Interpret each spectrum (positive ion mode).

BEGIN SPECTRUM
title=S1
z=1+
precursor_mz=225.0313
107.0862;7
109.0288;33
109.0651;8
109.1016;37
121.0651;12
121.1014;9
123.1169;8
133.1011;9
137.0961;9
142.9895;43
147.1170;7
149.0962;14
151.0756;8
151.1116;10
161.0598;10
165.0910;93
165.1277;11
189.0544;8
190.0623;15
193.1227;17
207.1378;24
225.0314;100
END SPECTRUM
Likely formula C11H9ClO3 ([M+H]+, ion C11H10ClO3+). tR 505 s.

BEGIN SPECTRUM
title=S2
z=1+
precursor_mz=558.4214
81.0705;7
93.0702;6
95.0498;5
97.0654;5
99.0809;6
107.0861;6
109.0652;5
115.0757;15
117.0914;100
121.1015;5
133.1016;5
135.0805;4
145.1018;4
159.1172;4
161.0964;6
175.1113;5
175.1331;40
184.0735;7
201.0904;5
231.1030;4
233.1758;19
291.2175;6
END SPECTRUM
[M+NH4]+ of C27H56O10; best candidate, uncertain: PPG (9), CC(O)COC(C)COC(C)COC(C)COC(C)COC(C)COC(C)COC(C)COC(C)CO. Likely class: Organooxygen compounds. Confidence 0.62. tR 509 s.
Ranked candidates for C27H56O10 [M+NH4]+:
- PPG (9), CC(O)COC(C)COC(C)COC(C)COC(C)COC(C)COC(C)COC(C)COC(C)CO 62%
- something else 38%
Assigned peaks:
- 81.0705: C6H9+
- 93.0702: C7H9+
- 95.0498: C6H7O+
- 97.0654: C6H9O+
- 99.0809: C6H11O+
- 107.0861: C8H11+
- 109.0652: C7H9O+
- 115.0757: C6H11O2+
- 117.0914: C6H13O2+
- 121.1015: C9H13+
- 133.1016: C10H13+
- 135.0805: C9H11O+
- 145.1018: C11H13+
- 159.1172: C12H15+
- 161.0964: C11H13O+
- 175.1113: C12H15O+
- 175.1331: C9H19O3+
- 231.1030: C14H15O3+
- 233.1758: C12H25O4+
- 291.2175: C15H31O5+

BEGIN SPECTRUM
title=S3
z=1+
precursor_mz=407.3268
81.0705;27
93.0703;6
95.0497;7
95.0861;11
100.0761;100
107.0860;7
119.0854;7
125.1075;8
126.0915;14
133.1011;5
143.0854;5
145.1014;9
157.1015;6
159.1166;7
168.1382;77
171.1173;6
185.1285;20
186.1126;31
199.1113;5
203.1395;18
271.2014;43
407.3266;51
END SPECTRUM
Likely formula C24H42N2O3 ([M+H]+, ion C24H43N2O3+). Confidence 0.80. tR 493 s.
Assigned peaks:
- 81.0705: C6H9+
- 93.0703: C7H9+
- 95.0497: C6H7O+
- 95.0861: C7H11+
- 100.0761: C5H10NO+
- 107.0860: C8H11+
- 119.0854: C9H11+
- 125.1075: C7H13N2+
- 126.0915: C7H12NO+
- 133.1011: C10H13+
- 143.0854: C11H11+
- 145.1014: C11H13+
- 157.1015: C12H13+
- 159.1166: C12H15+
- 168.1382: C10H18NO+
- 171.1173: C13H15+
- 185.1285: C9H17N2O2+
- 186.1126: C9H16NO3+
- 203.1395: C9H19N2O3+
- 407.3266: C24H43N2O3+ (precursor)

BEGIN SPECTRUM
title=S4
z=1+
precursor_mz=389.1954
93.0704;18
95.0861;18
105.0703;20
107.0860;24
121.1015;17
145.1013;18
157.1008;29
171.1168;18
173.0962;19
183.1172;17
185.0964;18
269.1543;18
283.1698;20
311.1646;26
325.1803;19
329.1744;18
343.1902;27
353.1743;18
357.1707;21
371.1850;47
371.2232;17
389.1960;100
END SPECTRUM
The ion is C22H29O6+. Confidence 1.00. tR 502 s.
Assigned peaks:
- 93.0704: C7H9+
- 95.0861: C7H11+
- 105.0703: C8H9+
- 107.0860: C8H11+
- 121.1015: C9H13+
- 145.1013: C11H13+
- 157.1008: C12H13+
- 171.1168: C13H15+
- 173.0962: C12H13O+
- 183.1172: C14H15+
- 185.0964: C13H13O+
- 269.1543: C18H21O2+
- 283.1698: C19H23O2+
- 311.1646: C20H23O3+ (loss of C2H6O3)
- 325.1803: C21H25O3+ (loss of CH2O2 + H2O)
- 357.1707: C21H25O5+ (loss of CH4O)
- 389.1960: C22H29O6+ (precursor)

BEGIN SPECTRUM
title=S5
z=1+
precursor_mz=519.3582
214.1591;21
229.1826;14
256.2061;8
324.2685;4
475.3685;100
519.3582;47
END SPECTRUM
Likely formula C33H46N2O3 ([M+H]+, ion C33H47N2O3+). Confidence 0.73. tR 524 s.
Assigned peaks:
- 214.1591: C15H20N+
- 229.1826: C16H23N+•
- 256.2061: C18H26N+
- 324.2685: C23H34N+
- 475.3685: C32H47N2O+ (loss of CO2)
- 519.3582: C33H47N2O3+ (precursor)

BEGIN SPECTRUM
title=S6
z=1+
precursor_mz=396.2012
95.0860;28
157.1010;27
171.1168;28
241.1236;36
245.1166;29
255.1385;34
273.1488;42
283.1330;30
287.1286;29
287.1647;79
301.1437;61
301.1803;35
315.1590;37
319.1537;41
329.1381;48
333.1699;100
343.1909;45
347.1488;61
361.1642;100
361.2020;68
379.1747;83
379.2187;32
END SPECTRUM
Likely formula C20H26O7 ([M+NH4]+, ion C20H30NO7+). Confidence 0.98. tR 494 s.
Assigned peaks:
- 95.0860: C7H11+
- 157.1010: C12H13+
- 171.1168: C13H15+
- 255.1385: C17H19O2+
- 273.1488: C17H21O3+
- 283.1330: C18H19O3+
- 287.1286: C17H19O4+
- 287.1647: C18H23O3+
- 301.1437: C18H21O4+ (loss of C2H9NO3)
- 301.1803: C19H25O3+ (loss of CH5NO4)
- 315.1590: C19H23O4+ (loss of CH7NO3)
- 333.1699: C19H25O5+ (loss of CH5NO2)
- 347.1488: C19H23O6+ (loss of CH7NO)

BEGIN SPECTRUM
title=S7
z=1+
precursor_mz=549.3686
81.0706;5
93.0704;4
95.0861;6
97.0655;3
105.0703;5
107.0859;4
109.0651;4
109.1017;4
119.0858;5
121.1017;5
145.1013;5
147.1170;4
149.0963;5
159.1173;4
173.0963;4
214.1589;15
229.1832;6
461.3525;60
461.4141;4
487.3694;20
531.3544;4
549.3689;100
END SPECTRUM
Tentative formulas, best first: C34H49N2O4+ (85% of fragment height). If C34H49N2O4+: peaks explained: 487.3694 C33H47N2O+, 461.3525 C31H45N2O+, 214.1589 C15H20N+, 173.0963 C12H13O+, 159.1173 C12H15+, 149.0963 C10H13O+, 147.1170 C11H15+, 145.1013 C11H13+, 121.1017 C9H13+, 119.0858 C9H11+, 109.1017 C8H13+, 109.0651 C7H9O+, 107.0859 C8H11+, 105.0703 C8H9+, 97.0655 C6H9O+, 95.0861 C7H11+, 93.0704 C7H9+, 81.0706 C6H9+. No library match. tR 516 s.

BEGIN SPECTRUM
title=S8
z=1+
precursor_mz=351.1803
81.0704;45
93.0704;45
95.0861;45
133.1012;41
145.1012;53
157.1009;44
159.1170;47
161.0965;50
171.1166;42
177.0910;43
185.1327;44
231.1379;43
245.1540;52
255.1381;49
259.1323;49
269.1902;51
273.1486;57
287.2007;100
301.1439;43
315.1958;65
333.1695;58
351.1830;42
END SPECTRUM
The ion is C19H27O6+. Confidence 0.99. tR 503 s.
Assigned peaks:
- 81.0704: C6H9+
- 93.0704: C7H9+
- 95.0861: C7H11+
- 133.1012: C10H13+
- 145.1012: C11H13+
- 157.1009: C12H13+
- 159.1170: C12H15+
- 161.0965: C11H13O+
- 171.1166: C13H15+
- 177.0910: C11H13O2+
- 185.1327: C14H17+
- 231.1379: C15H19O2+
- 245.1540: C16H21O2+
- 255.1381: C17H19O2+ (loss of C2H8O4)
- 273.1486: C17H21O3+ (loss of C2H6O3)
- 301.1439: C18H21O4+ (loss of CH6O2)
- 351.1830: C19H27O6+ (precursor)

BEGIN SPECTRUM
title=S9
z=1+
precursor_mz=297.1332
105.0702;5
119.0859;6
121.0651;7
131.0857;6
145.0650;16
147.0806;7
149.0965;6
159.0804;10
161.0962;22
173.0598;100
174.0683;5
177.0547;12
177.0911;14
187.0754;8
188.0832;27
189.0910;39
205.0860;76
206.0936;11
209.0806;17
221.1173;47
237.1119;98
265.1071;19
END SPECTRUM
Likely formula C15H20O6 ([M+H]+, ion C15H21O6+). Confidence 0.90. tR 523 s.
Assigned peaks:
- 105.0702: C8H9+
- 119.0859: C9H11+
- 121.0651: C8H9O+
- 131.0857: C10H11+
- 145.0650: C10H9O+
- 147.0806: C10H11O+
- 149.0965: C10H13O+
- 159.0804: C11H11O+
- 161.0962: C11H13O+
- 177.0547: C10H9O3+
- 177.0911: C11H13O2+
- 187.0754: C12H11O2+
- 188.0832: C12H12O2+•
- 189.0910: C12H13O2+
- 205.0860: C12H13O3+ (loss of C3H8O3)
- 206.0936: C12H14O3+•
- 209.0806: C11H13O4+ (loss of C4H8O2)
- 221.1173: C13H17O3+ (loss of C2H4O3)
- 237.1119: C13H17O4+ (loss of C2H4O2)
- 265.1071: C14H17O5+ (loss of CH4O)

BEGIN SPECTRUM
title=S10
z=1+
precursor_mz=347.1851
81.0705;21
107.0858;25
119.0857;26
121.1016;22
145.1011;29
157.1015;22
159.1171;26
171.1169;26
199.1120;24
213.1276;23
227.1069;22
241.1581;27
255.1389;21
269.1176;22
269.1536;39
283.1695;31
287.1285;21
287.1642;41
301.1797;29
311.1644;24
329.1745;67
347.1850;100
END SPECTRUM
The ion is C20H27O5+. Confidence 1.00. tR 518 s.
Assigned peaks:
- 81.0705: C6H9+
- 107.0858: C8H11+
- 119.0857: C9H11+
- 121.1016: C9H13+
- 145.1011: C11H13+
- 157.1015: C12H13+
- 159.1171: C12H15+
- 171.1169: C13H15+
- 199.1120: C14H15O+
- 213.1276: C15H17O+
- 227.1069: C15H15O2+
- 255.1389: C17H19O2+ (loss of C3H8O3)
- 269.1176: C17H17O3+ (loss of C3H10O2)
- 269.1536: C18H21O2+ (loss of C2H6O3)
- 283.1695: C19H23O2+ (loss of CH2O2 + H2O)
- 287.1285: C17H19O4+ (loss of C3H8O)
- 287.1642: C18H23O3+ (loss of C2H4O2)
- 301.1797: C19H25O3+ (loss of CH2O2)
- 311.1644: C20H23O3+ (loss of 2 H2O)
- 347.1850: C20H27O5+ (precursor)

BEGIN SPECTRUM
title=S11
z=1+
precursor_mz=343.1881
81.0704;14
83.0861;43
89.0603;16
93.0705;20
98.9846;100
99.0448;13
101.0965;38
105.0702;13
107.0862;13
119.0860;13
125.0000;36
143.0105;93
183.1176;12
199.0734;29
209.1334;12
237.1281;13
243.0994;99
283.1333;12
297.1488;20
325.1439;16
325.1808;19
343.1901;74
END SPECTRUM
Tentatively bis(2-butoxyethyl) 2-hydroxyethyl phosphate, CCCCOCCOP(=O)(OCCO)OCCOCCCC or a related isomer (C14H31O7P, [M+H]+). Confidence 0.51. tR 491 s.
Ranked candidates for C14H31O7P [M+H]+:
- bis(2-butoxyethyl) 2-hydroxyethyl phosphate, CCCCOCCOP(=O)(OCCO)OCCOCCCC 23%
- something else 77%
Assigned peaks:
- 81.0704: C6H9+
- 83.0861: C6H11+
- 89.0603: C4H9O2+
- 93.0705: C7H9+
- 98.9846: H4O4P+
- 99.0448: C5H7O2+
- 101.0965: C6H13O+
- 105.0702: C8H9+
- 107.0862: C8H11+
- 119.0860: C9H11+
- 125.0000: C2H6O4P+
- 143.0105: C2H8O5P+
- 183.1176: C14H15+
- 199.0734: C6H16O5P+
- 243.0994: C8H20O6P+
- 343.1901: C14H32O7P+ (precursor)

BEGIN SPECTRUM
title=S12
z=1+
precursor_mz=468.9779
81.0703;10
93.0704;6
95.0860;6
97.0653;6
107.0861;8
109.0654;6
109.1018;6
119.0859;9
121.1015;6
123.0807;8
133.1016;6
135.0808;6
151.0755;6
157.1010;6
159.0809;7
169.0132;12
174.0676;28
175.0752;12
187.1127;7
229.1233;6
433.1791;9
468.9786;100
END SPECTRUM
Low-mass fragments fit 135.0808 C9H11O+, 133.1016 C10H13+, 123.0807 C8H11O+, 121.1015 C9H13+, 119.0859 C9H11+, 109.1018 C8H13+, 109.0654 C7H9O+, 107.0861 C8H11+, 97.0653 C6H9O+, 95.0860 C7H11+, 93.0704 C7H9+, 81.0703 C6H9+. No confident formula. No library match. tR 490 s.

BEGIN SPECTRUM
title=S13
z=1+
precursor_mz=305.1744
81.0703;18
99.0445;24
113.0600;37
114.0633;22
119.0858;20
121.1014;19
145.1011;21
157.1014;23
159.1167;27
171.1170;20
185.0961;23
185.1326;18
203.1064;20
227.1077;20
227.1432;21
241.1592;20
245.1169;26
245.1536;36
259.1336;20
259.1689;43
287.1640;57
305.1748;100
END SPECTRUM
The ion is C18H25O4+. Confidence 1.00. tR 518 s.
Assigned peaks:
- 81.0703: C6H9+
- 99.0445: C5H7O2+
- 113.0600: C6H9O2+
- 119.0858: C9H11+
- 121.1014: C9H13+
- 145.1011: C11H13+
- 157.1014: C12H13+
- 159.1167: C12H15+
- 171.1170: C13H15+
- 185.0961: C13H13O+
- 185.1326: C14H17+
- 203.1064: C13H15O2+
- 227.1077: C15H15O2+ (loss of C3H10O2)
- 227.1432: C16H19O+ (loss of C2H6O3)
- 241.1592: C17H21O+ (loss of CH2O2 + H2O)
- 245.1536: C16H21O2+ (loss of C2H4O2)
- 259.1336: C16H19O3+ (loss of C2H6O)
- 305.1748: C18H25O4+ (precursor)

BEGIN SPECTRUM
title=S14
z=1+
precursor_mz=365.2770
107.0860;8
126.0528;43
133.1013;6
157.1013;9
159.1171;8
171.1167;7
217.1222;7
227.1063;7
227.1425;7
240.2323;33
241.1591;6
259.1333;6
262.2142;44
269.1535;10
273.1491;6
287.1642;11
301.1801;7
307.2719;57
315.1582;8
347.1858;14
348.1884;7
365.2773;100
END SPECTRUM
Tentatively Lauramidopropyl betaine, CCCCCCCCCCCC(=O)NCCC[N+](C)(C)CC(=O)[O-] or a related isomer (C19H38N2O3, [M+Na]+). This scan alone may not settle the call. Confidence 0.58. tR 515 s.
Ranked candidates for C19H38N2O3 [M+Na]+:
- Lauramidopropyl betaine, CCCCCCCCCCCC(=O)NCCC[N+](C)(C)CC(=O)[O-] 58%
- something else 42%
Assigned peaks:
- 107.0860: C8H11+
- 126.0528: C4H9NNaO2+
- 133.1013: C10H13+
- 157.1013: C12H13+
- 159.1171: C12H15+
- 171.1167: C13H15+
- 240.2323: C15H30NO+
- 262.2142: C15H29NNaO+
- 307.2719: C17H36N2NaO+ (loss of C2H2O2)
- 365.2773: C19H38N2NaO3+ (precursor)

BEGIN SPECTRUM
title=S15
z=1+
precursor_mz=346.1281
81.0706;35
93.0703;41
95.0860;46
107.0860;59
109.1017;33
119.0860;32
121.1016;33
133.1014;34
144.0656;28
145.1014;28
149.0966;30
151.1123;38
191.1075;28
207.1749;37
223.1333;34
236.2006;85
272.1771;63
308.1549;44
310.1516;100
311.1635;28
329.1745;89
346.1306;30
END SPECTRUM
Mass differences fit HCl to 310.1516. Low-mass fragments fit 151.1123 C10H15O+, 149.0966 C10H13O+, 145.1014 C11H13+, 144.0656 C6H10NO3+, 133.1014 C10H13+, 121.1016 C9H13+, 119.0860 C9H11+, 109.1017 C8H13+, 107.0860 C8H11+, 95.0860 C7H11+, 93.0703 C7H9+, 81.0706 C6H9+. No confident formula. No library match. tR 492 s.

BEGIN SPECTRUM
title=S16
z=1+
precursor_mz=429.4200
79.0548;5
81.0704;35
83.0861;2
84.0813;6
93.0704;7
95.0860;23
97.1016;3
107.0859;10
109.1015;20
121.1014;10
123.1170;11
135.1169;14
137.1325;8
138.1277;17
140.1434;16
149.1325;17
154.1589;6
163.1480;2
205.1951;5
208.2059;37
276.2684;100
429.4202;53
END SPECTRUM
The ion is C29H53N2+. Confidence 1.00. tR 514 s.
Assigned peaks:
- 79.0548: C6H7+
- 81.0704: C6H9+
- 84.0813: C5H10N+
- 93.0704: C7H9+
- 95.0860: C7H11+
- 107.0859: C8H11+
- 109.1015: C8H13+
- 121.1014: C9H13+
- 123.1170: C9H15+
- 135.1169: C10H15+
- 137.1325: C10H17+
- 138.1277: C9H16N+
- 140.1434: C9H18N+
- 149.1325: C11H17+
- 154.1589: C10H20N+
- 205.1951: C15H25+
- 208.2059: C14H26N+
- 429.4202: C29H53N2+ (precursor)

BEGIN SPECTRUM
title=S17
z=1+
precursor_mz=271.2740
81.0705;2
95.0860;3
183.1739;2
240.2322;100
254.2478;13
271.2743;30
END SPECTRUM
Tentatively N-[3-(methylamino)propyl]dodecanamide, CCCCCCCCCCCC(=O)NCCCNC or a related isomer (C16H34N2O, [M+H]+). Confidence 0.67. tR 515 s.
Ranked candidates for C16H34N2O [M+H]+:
- N-[3-(methylamino)propyl]dodecanamide, CCCCCCCCCCCC(=O)NCCCNC 67%
- something else 33%
Assigned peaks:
- 240.2322: C15H30NO+ (loss of CH5N)
- 254.2478: C16H32NO+ (loss of NH3)
- 271.2743: C16H35N2O+ (precursor)

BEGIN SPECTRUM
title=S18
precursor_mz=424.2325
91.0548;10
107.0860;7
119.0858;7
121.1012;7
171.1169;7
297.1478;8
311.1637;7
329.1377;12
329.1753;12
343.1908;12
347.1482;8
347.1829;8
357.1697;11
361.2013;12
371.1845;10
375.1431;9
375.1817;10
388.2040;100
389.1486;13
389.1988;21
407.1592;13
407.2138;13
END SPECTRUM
Likely formula C22H30O7 ([M+NH4]+, ion C22H34NO7+). Much of the strong signal is not assigned to this ion. tR 494 s.

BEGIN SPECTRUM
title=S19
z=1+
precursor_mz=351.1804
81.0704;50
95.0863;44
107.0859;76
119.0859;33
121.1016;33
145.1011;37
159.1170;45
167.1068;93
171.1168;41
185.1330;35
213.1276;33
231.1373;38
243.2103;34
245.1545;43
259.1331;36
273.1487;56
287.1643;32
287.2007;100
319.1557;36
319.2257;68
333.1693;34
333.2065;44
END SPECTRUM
The ion is C19H27O6+. Confidence 0.99. tR 525 s.
Assigned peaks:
- 81.0704: C6H9+
- 95.0863: C7H11+
- 107.0859: C8H11+
- 119.0859: C9H11+
- 121.1016: C9H13+
- 145.1011: C11H13+
- 159.1170: C12H15+
- 167.1068: C10H15O2+
- 171.1168: C13H15+
- 185.1330: C14H17+
- 213.1276: C15H17O+
- 245.1545: C16H21O2+
- 259.1331: C16H19O3+ (loss of C3H8O3)
- 273.1487: C17H21O3+ (loss of C2H6O3)
- 287.1643: C18H23O3+ (loss of CH2O2 + H2O)
- 319.1557: C18H23O5+ (loss of CH4O)

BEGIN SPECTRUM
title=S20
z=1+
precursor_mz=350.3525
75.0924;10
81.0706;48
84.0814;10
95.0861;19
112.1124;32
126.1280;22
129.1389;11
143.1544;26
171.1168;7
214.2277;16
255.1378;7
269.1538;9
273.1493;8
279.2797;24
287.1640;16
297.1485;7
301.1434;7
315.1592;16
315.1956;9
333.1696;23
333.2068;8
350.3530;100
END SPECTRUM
Tentatively CC(C)=CCCC(C)=CCCC(C)=CCNCCCNCCCCN or a related isomer (C22H43N3, [M+H]+). Confidence 0.50. tR 513 s.
Assigned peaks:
- 75.0924: C3H11N2+
- 81.0706: C6H9+
- 84.0814: C5H10N+
- 95.0861: C7H11+
- 112.1124: C7H14N+
- 126.1280: C8H16N+
- 129.1389: C7H17N2+
- 143.1544: C8H19N2+
- 171.1168: C13H15+
- 214.2277: C12H28N3+
- 279.2797: C18H35N2+ (loss of C4H9N)
- 350.3530: C22H44N3+ (precursor)

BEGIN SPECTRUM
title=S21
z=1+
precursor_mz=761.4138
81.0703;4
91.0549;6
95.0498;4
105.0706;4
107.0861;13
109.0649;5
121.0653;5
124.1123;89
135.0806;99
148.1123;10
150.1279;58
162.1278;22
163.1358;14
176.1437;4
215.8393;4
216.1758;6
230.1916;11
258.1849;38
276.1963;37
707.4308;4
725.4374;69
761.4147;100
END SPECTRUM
Low-mass fragments fit 162.1278 C11H16N+, 150.1279 C10H16N+, 148.1123 C10H14N+, 135.0806 C9H11O+, 124.1123 C8H14N+, 109.0649 C7H9O+, 107.0861 C8H11+, 91.0549 C7H7+. No confident formula. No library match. tR 497 s.

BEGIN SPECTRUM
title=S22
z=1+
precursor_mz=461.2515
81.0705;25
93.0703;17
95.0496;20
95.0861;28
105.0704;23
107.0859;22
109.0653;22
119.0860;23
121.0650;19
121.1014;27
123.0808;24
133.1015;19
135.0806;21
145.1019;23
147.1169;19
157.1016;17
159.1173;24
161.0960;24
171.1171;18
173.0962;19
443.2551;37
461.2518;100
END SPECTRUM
Likely formula C24H38O7 ([M+Na]+, ion C24H38NaO7+). Another ion of the same compound would help confirm this. Confidence 0.73. tR 527 s.
Assigned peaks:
- 81.0705: C6H9+
- 93.0703: C7H9+
- 95.0496: C6H7O+
- 95.0861: C7H11+
- 105.0704: C8H9+
- 107.0859: C8H11+
- 109.0653: C7H9O+
- 119.0860: C9H11+
- 121.0650: C8H9O+
- 121.1014: C9H13+
- 123.0808: C8H11O+
- 133.1015: C10H13+
- 135.0806: C9H11O+
- 145.1019: C11H13+
- 147.1169: C11H15+
- 157.1016: C12H13+
- 159.1173: C12H15+
- 161.0960: C11H13O+
- 171.1171: C13H15+
- 173.0962: C12H13O+
- 461.2518: C24H38NaO7+ (precursor)

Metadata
Source given for the study: environmental samples
Acquired on: Q Exactive
Study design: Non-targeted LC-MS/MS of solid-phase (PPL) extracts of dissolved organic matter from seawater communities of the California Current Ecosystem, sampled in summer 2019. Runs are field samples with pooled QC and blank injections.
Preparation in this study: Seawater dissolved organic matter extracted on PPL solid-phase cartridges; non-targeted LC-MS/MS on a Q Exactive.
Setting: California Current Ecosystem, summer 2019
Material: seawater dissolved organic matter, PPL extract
Extract: PPL solid-phase extraction
Project: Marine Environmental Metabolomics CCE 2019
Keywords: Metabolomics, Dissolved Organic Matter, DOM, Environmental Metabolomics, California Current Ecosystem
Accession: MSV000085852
